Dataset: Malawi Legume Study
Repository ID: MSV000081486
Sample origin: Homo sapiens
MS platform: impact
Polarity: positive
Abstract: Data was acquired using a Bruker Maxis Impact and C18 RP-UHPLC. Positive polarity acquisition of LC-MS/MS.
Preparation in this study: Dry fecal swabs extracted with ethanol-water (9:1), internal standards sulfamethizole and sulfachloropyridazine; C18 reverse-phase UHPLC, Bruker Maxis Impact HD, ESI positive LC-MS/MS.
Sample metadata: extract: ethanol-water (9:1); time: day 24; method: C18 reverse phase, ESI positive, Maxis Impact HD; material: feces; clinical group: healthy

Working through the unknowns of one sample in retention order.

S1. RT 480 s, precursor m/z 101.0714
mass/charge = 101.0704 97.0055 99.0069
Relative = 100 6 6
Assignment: Ion formula probably C4H9N2O+. This scan alone may not settle the call.

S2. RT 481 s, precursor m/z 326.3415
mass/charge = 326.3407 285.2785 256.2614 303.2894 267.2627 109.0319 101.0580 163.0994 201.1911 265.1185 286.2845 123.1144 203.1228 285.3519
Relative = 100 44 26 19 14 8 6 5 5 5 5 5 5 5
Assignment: Ion formula probably C21H44NO+. This scan alone may not settle the call.

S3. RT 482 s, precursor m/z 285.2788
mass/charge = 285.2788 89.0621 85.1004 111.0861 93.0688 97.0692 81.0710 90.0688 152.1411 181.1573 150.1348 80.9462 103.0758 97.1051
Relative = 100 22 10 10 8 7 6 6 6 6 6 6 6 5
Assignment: The ion is C18H37O2+.

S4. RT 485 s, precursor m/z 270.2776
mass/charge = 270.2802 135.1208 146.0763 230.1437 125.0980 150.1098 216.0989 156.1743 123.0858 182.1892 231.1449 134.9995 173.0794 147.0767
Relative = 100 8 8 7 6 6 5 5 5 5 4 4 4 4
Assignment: Ion formula probably C17H36NO+. This scan alone may not settle the call.

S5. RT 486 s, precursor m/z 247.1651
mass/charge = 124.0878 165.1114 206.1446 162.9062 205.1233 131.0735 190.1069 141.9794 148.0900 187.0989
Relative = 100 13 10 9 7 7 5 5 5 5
ann = [C6H10N3+] - - - - - - - - [C10H11N4+]
Assignment: Ion formula probably C12H19N6+. This scan alone may not settle the call. Estimated probability 0.81.

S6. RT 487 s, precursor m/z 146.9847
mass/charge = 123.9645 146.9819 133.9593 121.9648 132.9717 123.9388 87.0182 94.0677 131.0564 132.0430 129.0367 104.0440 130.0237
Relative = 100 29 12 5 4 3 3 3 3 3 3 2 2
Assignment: Likely inorganic or metal-containing ion. Estimated probability 0.80.

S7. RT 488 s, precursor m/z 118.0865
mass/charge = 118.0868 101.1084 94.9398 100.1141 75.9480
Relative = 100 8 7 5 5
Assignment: The ion is C5H12NO2+.

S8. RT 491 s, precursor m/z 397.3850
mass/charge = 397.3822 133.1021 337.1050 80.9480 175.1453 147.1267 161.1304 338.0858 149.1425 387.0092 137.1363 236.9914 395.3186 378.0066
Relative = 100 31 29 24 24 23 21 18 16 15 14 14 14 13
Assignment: Ion formula probably C29H49+. This scan alone may not settle the call. Some main peaks are unassigned, so the spectrum may be mixed.

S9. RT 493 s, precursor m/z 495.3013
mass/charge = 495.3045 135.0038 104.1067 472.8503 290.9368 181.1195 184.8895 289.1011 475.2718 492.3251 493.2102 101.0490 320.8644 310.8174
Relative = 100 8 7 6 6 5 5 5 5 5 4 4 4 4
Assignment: Ion formula probably C29H45NaO3P+. This ion alone may not settle the call.

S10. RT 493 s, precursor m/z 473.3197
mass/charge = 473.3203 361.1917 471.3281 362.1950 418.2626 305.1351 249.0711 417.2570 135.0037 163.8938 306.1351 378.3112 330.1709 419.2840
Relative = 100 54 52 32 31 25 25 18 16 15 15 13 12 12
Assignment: Ion formula probably C29H46O3P+. This scan alone may not settle the call.

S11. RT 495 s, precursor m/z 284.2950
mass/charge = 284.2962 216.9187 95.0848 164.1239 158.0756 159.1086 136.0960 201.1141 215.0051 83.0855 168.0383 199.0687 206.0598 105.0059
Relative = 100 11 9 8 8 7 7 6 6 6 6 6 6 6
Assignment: Ion formula probably C18H38NO+.

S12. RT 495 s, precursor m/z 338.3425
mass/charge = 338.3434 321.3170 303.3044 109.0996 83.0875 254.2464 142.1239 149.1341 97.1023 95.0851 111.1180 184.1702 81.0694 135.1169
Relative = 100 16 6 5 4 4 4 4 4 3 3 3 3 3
ann = [precursor] [C22H41O+] [C22H39+] - - [C16H32NO+] [C8H16NO+] - [C7H13+] [C7H11+] [C8H15+] [C11H22NO+] [C6H9+] [C10H15+]
Assignment: Tentatively the lipid FA 22:1 amide (C22H43NO, [M+H]+). Estimated probability 0.52.

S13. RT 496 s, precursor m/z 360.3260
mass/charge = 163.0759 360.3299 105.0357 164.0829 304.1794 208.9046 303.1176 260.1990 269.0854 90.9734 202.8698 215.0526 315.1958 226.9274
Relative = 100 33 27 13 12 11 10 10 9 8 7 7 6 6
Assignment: The ion is C22H43NNaO+. This ion alone may not settle the call. Some main peaks are unassigned, so the spectrum may be mixed.

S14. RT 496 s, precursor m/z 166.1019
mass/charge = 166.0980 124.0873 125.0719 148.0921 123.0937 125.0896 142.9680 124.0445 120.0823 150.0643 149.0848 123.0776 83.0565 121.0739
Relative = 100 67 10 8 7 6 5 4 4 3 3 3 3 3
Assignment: Neutral losses: H2O to 148.0921.

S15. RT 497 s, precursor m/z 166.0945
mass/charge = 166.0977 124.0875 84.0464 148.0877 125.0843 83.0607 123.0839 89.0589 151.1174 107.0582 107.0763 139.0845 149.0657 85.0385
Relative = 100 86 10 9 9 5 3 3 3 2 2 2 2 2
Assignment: By mass alone: 83.0607 C4H7N2+. Tentative formulas, best first: C6H13N3NaO+, score 0.08.
